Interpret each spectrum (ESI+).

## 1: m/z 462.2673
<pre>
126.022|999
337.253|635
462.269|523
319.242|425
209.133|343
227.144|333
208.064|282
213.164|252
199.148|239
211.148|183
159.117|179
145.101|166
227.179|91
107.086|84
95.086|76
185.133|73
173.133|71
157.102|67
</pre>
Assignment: Tentative composition C26H40NO4S+. Confidence 0.64. Eluted at 254 s.
Peak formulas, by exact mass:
- 95.086: C7H11+
- 107.086: C8H11+
- 126.022: C2H8NO3S+
- 145.101: C11H13+
- 159.117: C12H15+
- 173.133: C13H17+
- 185.133: C14H17+
- 199.148: C15H19+
- 208.064: C7H14NO4S+
- 209.133: C16H17+
- 211.148: C16H19+
- 213.164: C16H21+
- 227.144: C16H19O+
- 227.179: C17H23+
- 319.242: C24H31+ loss of C2H9NO4S
- 337.253: C24H33O+ loss of C2H7NO3S
- 462.269: precursor

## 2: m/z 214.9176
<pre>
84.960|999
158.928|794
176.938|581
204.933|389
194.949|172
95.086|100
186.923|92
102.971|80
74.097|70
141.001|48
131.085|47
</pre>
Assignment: Likely inorganic or metal-containing ion. Confidence 0.80. Eluted at 256 s.

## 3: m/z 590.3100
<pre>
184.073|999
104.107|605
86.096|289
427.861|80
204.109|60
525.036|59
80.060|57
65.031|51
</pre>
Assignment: Tentative composition C28H49NO10P+. Confidence 0.75. Eluted at 258 s.
Peak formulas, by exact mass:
- 86.096: C5H12N+
- 104.107: C5H14NO+
- 184.073: C5H15NO4P+

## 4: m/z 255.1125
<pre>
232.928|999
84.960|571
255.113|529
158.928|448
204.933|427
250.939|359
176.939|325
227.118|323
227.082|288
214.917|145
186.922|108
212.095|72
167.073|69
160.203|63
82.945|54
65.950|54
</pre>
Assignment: Ion formula C15H15N2O2+; adduct and structure open. This scan alone may not settle the call. Some main peaks are unassigned, so the spectrum may be mixed. Eluted at 259 s.

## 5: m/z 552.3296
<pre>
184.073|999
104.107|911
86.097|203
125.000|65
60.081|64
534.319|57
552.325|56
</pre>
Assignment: A weak lead: LPC 18:2;O2, C26H50NO9P, [M+H]+. Confidence 0.91. Eluted at 260 s.
Peak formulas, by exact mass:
- 60.081: C3H10N+
- 86.097: C5H12N+
- 104.107: C5H14NO+
- 125.000: C2H6O4P+
- 184.073: C5H15NO4P+
- 534.319: C26H49NO8P+ loss of H2O
- 552.325: precursor

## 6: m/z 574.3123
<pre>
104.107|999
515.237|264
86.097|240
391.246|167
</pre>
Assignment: A weak lead: LPC 18:2;O2, C26H50NO9P, [M+Na]+. Confidence 0.80. Eluted at 260 s.
Peak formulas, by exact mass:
- 86.097: C5H12N+
- 104.107: C5H14NO+
- 391.246: C21H36NaO5+ loss of C5H14NO4P
- 515.237: C23H41NaO9P+ loss of C3H9N

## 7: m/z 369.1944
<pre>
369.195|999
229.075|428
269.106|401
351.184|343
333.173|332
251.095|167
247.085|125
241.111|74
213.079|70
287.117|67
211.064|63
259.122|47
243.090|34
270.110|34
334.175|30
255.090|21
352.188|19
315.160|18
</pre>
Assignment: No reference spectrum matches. Ranked ion formulas (unconfirmed): C16H33O7S+ (77% of fragment height). Precursor loses H2O to 351.184, 2 H2O to 333.173. Eluted at 263 s.

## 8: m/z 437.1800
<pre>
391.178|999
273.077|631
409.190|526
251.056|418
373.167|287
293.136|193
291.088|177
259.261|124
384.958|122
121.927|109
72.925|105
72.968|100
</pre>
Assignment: Tentative composition C20H30NaO9+. This scan alone may not settle the call. Eluted at 264 s.

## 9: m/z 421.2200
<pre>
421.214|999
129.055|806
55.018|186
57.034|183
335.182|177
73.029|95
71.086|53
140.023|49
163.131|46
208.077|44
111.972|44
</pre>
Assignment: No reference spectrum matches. Formula: undetermined. Low-mass fragments fit 129.055 C6H9O3+, 73.029 C3H5O2+, 71.086 C5H11+, 57.034 C3H5O+, 55.018 C3H3O+. Eluted at 269 s.

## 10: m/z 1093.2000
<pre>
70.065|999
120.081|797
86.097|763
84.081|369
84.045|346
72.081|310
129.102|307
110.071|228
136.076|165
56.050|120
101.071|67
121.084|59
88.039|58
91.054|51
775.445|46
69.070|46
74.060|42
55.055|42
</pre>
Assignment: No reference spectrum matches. Formula: undetermined. Low-mass fragments fit 136.076 C8H10NO+, 129.102 C6H13N2O+, 120.081 C8H10N+, 110.071 C5H8N3+, 101.071 C4H9N2O+, 91.054 C7H7+, 88.039 C3H6NO2+, 86.097 C5H12N+, 84.081 C5H10N+, 84.045 C4H6NO+, 72.081 C4H10N+, 70.065 C4H8N+, 56.050 C3H6N+. Eluted at 276 s.

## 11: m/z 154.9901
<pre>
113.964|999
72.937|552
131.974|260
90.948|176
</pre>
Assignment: Likely inorganic or metal-containing ion. Confidence 0.80. Eluted at 282 s.

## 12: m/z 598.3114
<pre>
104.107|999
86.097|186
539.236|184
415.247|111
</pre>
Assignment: Tentative composition C28H50NNaO9P+. Confidence 0.59. Eluted at 283 s.
Peak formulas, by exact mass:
- 86.097: C5H12N+
- 104.107: C5H14NO+
- 539.236: C25H41NaO9P+ loss of C3H9N

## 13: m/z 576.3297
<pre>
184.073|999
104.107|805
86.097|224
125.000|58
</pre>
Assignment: Ion C28H51NO9P+, likely [M+H]+ of C28H50NO9P; structure open. Likely class: Glycerophospholipids. Confidence 0.98. Eluted at 283 s.
Peak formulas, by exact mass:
- 86.097: C5H12N+
- 104.107: C5H14NO+
- 125.000: C2H6O4P+
- 184.073: C5H15NO4P+

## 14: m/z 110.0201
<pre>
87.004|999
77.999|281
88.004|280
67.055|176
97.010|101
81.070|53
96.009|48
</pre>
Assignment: Probably not a sample metabolite as such: magnesium adduct ion, MgC2H4N3O+. This scan alone may not settle the call. Confidence 0.89. Eluted at 285 s.

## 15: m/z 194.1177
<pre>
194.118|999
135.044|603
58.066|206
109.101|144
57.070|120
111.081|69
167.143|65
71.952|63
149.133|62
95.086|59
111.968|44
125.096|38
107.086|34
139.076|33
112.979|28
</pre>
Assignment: Ion C11H16NO2+, likely [M]+ of C11H16NO2; structure open. Confidence 0.81. Eluted at 286 s.
Candidates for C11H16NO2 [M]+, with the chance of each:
- (4-carboxyphenyl)methyl-trimethylazanium, C[N+](C)(C)Cc1ccc(C(=O)O)cc1 0.46
- not listed 0.54
Peak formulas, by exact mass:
- 57.070: C4H9+ loss of C7H7NO2
- 58.066: C3H8N+ loss of C8H8O2
- 95.086: C7H11+ loss of C4H5NO2
- 107.086: C8H11+ loss of C3H5NO2
- 109.101: C8H13+ loss of C3H3NO2
- 111.081: C7H11O+ loss of C4H5NO
- 125.096: C8H13O+ loss of C3H3NO
- 135.044: C8H7O2+ loss of C3H9N
- 139.076: C8H11O2+ loss of C3H5N
- 194.118: precursor

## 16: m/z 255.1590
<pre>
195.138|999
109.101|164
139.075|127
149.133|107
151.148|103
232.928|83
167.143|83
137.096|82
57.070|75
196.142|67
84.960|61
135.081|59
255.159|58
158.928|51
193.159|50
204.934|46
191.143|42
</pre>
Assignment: Ion C14H23O4+, likely [M+H]+ of C14H22O4; structure open. Confidence 0.90. Eluted at 287 s.
Peak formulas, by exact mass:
- 57.070: C4H9+ loss of C10H14O4
- 109.101: C8H13+ loss of C6H10O4
- 135.081: C9H11O+ loss of C5H12O3
- 137.096: C9H13O+ loss of C5H10O3
- 139.075: C8H11O2+ loss of C6H12O2
- 149.133: C11H17+ loss of C3H6O4
- 151.148: C11H19+ loss of C3H4O4
- 167.143: C11H19O+ loss of C3H4O3
- 191.143: C13H19O+ loss of CH2O2 + H2O
- 193.159: C13H21O+ loss of CH2O3
- 195.138: C12H19O2+ loss of C2H4O2
- 255.159: precursor

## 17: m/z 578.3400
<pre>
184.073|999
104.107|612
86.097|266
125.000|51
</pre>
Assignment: Tentative composition C26H54NNaO9P+. Another ion of the same compound would help confirm this. Confidence 0.61. Eluted at 289 s.
Peak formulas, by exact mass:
- 86.097: C5H12N+
- 104.107: C5H14NO+

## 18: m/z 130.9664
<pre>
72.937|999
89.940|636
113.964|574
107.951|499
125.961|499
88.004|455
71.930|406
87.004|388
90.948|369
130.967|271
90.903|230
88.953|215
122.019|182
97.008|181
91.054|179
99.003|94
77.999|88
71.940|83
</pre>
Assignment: Probably not a sample metabolite as such: iron adduct ion, FeC2H5NO2+. Confidence 0.97. Eluted at 290 s.

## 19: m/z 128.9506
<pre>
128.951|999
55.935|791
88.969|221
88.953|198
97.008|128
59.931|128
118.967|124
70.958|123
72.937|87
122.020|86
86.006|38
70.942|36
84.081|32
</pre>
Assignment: Likely inorganic or metal-containing ion. Confidence 0.80. Eluted at 294 s.

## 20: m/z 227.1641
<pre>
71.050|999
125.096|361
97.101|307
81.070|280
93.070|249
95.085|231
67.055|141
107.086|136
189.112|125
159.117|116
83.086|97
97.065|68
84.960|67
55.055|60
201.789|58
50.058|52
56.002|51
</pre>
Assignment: Ion C13H23O3+, likely [M+H]+ of C13H22O3; structure open. Confidence 0.73. Eluted at 298 s.
Peak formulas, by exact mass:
- 55.055: C4H7+ loss of C9H16O3
- 67.055: C5H7+ loss of C8H16O3
- 71.050: C4H7O+ loss of C9H16O2
- 81.070: C6H9+ loss of C7H14O3
- 83.086: C6H11+ loss of C7H12O3
- 93.070: C7H9+ loss of C6H14O3
- 95.085: C7H11+ loss of C6H12O3
- 97.065: C6H9O+ loss of C7H14O2
- 97.101: C7H13+ loss of C6H10O3
- 107.086: C8H11+ loss of C5H12O3
- 125.096: C8H13O+ loss of C5H10O2
- 159.117: C12H15+ loss of CH8O3

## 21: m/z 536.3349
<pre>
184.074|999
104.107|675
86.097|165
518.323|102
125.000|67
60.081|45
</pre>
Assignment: A weak lead: LPC 18:2;O, C26H50NO8P, [M+H]+. Confidence 0.95. Eluted at 299 s.
Peak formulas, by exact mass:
- 60.081: C3H10N+
- 86.097: C5H12N+
- 104.107: C5H14NO+
- 125.000: C2H6O4P+
- 184.074: C5H15NO4P+
- 518.323: C26H49NO7P+ loss of H2O

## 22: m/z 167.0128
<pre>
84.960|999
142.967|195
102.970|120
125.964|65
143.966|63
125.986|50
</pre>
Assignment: Likely inorganic or metal-containing ion. Confidence 0.80. Eluted at 299 s.

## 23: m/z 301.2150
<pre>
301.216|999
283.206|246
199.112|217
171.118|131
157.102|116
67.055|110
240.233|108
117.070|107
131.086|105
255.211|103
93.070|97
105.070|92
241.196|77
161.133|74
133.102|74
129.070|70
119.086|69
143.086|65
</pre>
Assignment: Tentative composition C20H29O2+. Confidence 0.89. Eluted at 300 s.
Peak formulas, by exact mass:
- 67.055: C5H7+
- 93.070: C7H9+
- 105.070: C8H9+ loss of C12H20O2
- 117.070: C9H9+ loss of C11H20O2
- 119.086: C9H11+ loss of C11H18O2
- 129.070: C10H9+ loss of C10H20O2
- 131.086: C10H11+ loss of C10H18O2
- 133.102: C10H13+ loss of C10H16O2
- 143.086: C11H11+ loss of C9H18O2
- 157.102: C12H13+ loss of C8H16O2
- 161.133: C12H17+ loss of C8H12O2
- 171.118: C13H15+ loss of C7H14O2
- 199.112: C14H15O+ loss of C6H14O
- 241.196: C18H25+ loss of C2H4O2
- 255.211: C19H27+ loss of CH2O2
- 283.206: C20H27O+ loss of H2O
- 301.216: precursor

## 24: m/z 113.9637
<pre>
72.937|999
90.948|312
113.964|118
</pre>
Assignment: Likely inorganic or metal-containing ion. Confidence 0.80. Eluted at 301 s.

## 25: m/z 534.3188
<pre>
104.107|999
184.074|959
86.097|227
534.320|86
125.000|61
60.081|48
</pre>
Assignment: Likely the lipid PC 18:2 (C26H48NO8P, [M+H]+). Confidence 0.88. Eluted at 303 s.
Peak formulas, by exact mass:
- 60.081: C3H10N+
- 86.097: C5H12N+
- 104.107: C5H14NO+
- 125.000: C2H6O4P+
- 184.074: C5H15NO4P+
- 534.320: precursor

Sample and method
Sample origin: Mus musculus
MS platform: Q Exactive
Preparation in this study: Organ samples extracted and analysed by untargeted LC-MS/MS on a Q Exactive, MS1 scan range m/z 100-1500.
This injection: material: lung; sex: female
Data set: ABX 3D Mouse Plates 22-28
Keywords: 3DMouse
Accession: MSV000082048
